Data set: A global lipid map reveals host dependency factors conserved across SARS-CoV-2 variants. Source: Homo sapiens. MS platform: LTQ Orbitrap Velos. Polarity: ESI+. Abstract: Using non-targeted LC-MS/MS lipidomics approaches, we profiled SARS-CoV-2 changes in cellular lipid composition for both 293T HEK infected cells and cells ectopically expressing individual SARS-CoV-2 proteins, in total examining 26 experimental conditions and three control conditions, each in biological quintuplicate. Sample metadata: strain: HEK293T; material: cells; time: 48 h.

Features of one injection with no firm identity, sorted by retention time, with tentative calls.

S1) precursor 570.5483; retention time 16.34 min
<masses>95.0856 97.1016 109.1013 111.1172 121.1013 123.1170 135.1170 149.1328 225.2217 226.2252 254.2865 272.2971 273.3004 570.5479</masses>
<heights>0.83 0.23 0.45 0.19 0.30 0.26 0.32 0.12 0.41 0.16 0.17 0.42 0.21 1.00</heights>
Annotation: Fragments with one fitting formula: 149.1328 C11H17+, 135.1170 C10H15+, 123.1170 C9H15+, 121.1013 C9H13+, 111.1172 C8H15+, 109.1013 C8H13+, 97.1016 C7H13+, 95.0856 C7H11+. No formula scored well. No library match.

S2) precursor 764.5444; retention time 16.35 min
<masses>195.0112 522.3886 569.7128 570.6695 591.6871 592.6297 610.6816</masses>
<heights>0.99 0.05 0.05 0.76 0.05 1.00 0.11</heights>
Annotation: Tentative composition C40H79NO10P+. This scan alone may not settle the call. Some main peaks are unassigned, so the spectrum may be mixed.

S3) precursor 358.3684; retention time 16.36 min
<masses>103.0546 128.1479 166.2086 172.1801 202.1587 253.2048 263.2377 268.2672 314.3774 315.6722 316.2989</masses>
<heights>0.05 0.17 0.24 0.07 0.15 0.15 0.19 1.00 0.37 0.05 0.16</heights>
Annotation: Tentative composition C22H48NO2+. Some main peaks are unassigned, so the spectrum may be mixed.

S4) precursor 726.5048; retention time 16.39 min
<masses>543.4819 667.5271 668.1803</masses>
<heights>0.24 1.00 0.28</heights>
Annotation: Tentative composition C38H74NNaO8P+. This scan alone may not settle the call. Some main peaks are unassigned, so the spectrum may be mixed.

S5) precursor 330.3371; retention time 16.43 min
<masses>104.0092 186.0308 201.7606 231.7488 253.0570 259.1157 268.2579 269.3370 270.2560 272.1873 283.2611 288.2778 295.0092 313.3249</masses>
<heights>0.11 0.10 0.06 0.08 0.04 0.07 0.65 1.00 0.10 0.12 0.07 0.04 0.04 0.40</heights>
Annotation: Tentative composition C20H44NO2+. Some main peaks are unassigned, so the spectrum may be mixed.

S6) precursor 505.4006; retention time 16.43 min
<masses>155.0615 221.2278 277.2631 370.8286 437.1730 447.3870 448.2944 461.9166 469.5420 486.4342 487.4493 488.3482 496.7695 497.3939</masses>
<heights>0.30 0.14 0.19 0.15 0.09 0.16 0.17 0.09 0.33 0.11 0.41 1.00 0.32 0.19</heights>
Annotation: Tentative composition C30H53N2O4+. This scan alone may not settle the call. Some main peaks are unassigned, so the spectrum may be mixed.

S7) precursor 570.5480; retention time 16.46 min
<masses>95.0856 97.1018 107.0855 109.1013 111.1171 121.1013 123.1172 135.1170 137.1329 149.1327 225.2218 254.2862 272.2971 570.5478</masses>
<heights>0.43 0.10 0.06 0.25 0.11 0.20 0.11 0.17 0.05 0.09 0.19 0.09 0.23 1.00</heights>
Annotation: Tentative composition C35H72NO4+. This scan alone may not settle the call. (p = 0.59).
Peak assignments: 95.0856 C7H11+; 97.1018 C7H13+; 107.0855 C8H11+; 109.1013 C8H13+; 111.1171 C8H15+; 121.1013 C9H13+; 123.1172 C9H15+; 135.1170 C10H15+; 137.1329 C10H17+; 149.1327 C11H17+; 225.2218 C15H29O+; 570.5478 precursor

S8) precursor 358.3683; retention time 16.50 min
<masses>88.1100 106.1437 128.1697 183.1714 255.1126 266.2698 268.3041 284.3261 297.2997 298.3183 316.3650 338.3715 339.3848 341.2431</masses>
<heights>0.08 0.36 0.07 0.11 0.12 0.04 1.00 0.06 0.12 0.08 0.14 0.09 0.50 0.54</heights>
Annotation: Tentative composition C22H48NO2+. Some main peaks are unassigned, so the spectrum may be mixed.

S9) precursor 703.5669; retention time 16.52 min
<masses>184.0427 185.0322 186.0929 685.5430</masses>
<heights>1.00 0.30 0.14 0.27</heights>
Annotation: Tentative composition C47H75O4+. This scan alone may not settle the call. Some main peaks are unassigned, so the spectrum may be mixed.

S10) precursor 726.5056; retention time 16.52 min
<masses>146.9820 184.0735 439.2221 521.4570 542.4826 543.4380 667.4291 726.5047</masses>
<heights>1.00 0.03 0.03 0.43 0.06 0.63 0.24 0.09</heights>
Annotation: C38H74NNaO8P+; most likely C38H74NO8P as [M+Na]+. No structure assigned. Likely class: Glycerophospholipids. (p = 0.87).
Peak assignments: 146.9820 C2H5NaO4P+; 521.4570 C33H61O4+; 543.4380 C33H60NaO4+; 726.5047 precursor

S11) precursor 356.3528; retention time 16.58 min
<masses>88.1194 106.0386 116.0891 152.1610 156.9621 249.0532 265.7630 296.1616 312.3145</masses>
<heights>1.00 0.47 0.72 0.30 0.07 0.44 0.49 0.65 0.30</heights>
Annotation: Ion formula C22H46NO2+; adduct and structure open. Some main peaks are unassigned, so the spectrum may be mixed.

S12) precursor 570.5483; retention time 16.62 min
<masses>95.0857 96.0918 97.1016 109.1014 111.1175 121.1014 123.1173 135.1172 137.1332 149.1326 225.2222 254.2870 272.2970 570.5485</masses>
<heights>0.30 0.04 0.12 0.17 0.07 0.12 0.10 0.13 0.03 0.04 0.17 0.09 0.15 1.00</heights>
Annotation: Tentative composition C35H72NO4+. This scan alone may not settle the call. (p = 0.66).
Peak assignments: 95.0857 C7H11+; 97.1016 C7H13+; 109.1014 C8H13+; 111.1175 C8H15+; 121.1014 C9H13+; 123.1173 C9H15+; 135.1172 C10H15+; 137.1332 C10H17+; 149.1326 C11H17+; 225.2222 C15H29O+; 570.5485 precursor

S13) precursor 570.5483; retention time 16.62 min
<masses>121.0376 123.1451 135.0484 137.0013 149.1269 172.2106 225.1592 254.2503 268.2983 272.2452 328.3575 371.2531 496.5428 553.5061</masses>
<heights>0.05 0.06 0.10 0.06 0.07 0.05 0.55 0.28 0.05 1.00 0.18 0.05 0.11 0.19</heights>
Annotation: Tentative composition C35H72NO4+. This scan alone may not settle the call. Some main peaks are unassigned, so the spectrum may be mixed.

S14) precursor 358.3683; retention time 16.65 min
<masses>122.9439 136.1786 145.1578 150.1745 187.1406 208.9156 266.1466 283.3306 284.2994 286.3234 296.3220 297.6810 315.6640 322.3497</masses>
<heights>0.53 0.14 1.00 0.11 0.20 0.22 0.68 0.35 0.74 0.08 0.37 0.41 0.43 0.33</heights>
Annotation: Tentative composition C22H48NO2+. Some main peaks are unassigned, so the spectrum may be mixed.

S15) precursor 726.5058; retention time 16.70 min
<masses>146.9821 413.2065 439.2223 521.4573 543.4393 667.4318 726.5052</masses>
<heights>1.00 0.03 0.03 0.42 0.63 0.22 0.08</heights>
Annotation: C38H74NNaO8P+; most likely C38H74NO8P as [M+Na]+. No structure assigned. Likely class: Glycerophospholipids. (p = 0.87).
Peak assignments: 146.9821 C2H5NaO4P+; 521.4573 C33H61O4+; 543.4393 C33H60NaO4+; 667.4318 C35H65NaO8P+ (loss of C3H9N); 726.5052 precursor
